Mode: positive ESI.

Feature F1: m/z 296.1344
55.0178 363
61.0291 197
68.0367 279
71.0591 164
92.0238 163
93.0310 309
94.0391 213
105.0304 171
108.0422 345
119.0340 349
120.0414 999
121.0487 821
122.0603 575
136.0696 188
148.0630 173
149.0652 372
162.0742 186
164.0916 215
Likely N6,N6-Dimethyladenosine, CN(C)c1ncnc2c1ncn2C1OC(CO)C(O)C1O (C12H17N5O4, [M+H]+). This scan alone may not settle the call. Confidence 0.72. Retention time: 39 s.
Annotated peaks: 55.0178 C3H3O+; 61.0291 C2H5O2+; 71.0591 C3H7N2+; 92.0238 C4H2N3+; 94.0391 C4H4N3+; 105.0304 C2H5N2O3+; 121.0487 C4H9O4+; 122.0603 C7H8NO+; 136.0696 C3H10N3O3+
Candidates for C12H17N5O4 [M+H]+, with the chance of each: N6,N6-Dimethyladenosine, CN(C)c1ncnc2c1ncn2C1OC(CO)C(O)C1O, p=72%; CN(C)c1ncnc2c1cnn2C1OC(CO)C(O)C1O, p=4%; not listed, p=24%

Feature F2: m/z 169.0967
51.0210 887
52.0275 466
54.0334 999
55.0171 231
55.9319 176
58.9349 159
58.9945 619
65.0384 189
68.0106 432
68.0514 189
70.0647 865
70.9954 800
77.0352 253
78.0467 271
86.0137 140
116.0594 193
Likely formula C8H12N2O2 ([M+H]+, ion C8H13N2O2+). Some main peaks are unassigned, so the spectrum may be mixed. Retention time: 39 s.

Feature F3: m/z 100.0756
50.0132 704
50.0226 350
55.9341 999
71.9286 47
Ion formula C5H10NO+; adduct and structure open. This scan alone may not settle the call. Some main peaks are unassigned, so the spectrum may be mixed. Retention time: 45 s.

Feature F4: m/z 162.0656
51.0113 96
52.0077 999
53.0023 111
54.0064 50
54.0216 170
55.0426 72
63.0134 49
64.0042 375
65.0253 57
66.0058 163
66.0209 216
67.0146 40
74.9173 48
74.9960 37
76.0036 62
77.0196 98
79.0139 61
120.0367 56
Ion formula probably C8H8N3O+. This scan alone may not settle the call. Some main peaks are unassigned, so the spectrum may be mixed. Retention time: 46 s.

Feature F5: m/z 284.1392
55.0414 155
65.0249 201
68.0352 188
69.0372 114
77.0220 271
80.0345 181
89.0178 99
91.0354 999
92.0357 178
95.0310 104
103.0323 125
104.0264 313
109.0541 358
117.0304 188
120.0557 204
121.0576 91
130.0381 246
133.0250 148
Likely formula C16H17N3O2 ([M+H]+, ion C16H18N3O2+). This scan alone may not settle the call. Confidence 0.75. Retention time: 47 s.
Annotated peaks: 120.0557 C6H6N3+; 130.0381 C7H4N3+

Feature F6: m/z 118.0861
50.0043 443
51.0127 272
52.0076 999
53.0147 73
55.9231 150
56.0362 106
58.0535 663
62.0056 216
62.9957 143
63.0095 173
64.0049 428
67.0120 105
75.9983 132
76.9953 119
Ion formula probably C5H12NO2+. This scan alone may not settle the call. Some main peaks are unassigned, so the spectrum may be mixed. Retention time: 47 s.

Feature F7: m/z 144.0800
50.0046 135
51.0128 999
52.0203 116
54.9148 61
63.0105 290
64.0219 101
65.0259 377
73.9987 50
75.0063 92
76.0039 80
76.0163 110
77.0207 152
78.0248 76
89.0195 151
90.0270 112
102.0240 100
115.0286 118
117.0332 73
Ion formula C10H10N+; adduct and structure open. This scan alone may not settle the call. Some main peaks are unassigned, so the spectrum may be mixed. Retention time: 49 s.

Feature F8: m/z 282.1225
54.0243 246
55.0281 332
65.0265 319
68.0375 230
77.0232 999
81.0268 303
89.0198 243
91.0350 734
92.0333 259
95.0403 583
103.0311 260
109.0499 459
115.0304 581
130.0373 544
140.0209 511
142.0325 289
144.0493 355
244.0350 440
Ion formula probably C16H16N3O2+. This scan alone may not settle the call. Some main peaks are unassigned, so the spectrum may be mixed. Retention time: 50 s.

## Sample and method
Source: Antarctic bacteria
Acquired on: Agilent QTOF
Preparation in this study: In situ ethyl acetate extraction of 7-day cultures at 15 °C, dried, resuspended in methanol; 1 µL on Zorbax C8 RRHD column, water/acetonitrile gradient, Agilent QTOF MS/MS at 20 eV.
This injection: medium: M2; treatment: lipopolysaccharide (LPS)
Dataset: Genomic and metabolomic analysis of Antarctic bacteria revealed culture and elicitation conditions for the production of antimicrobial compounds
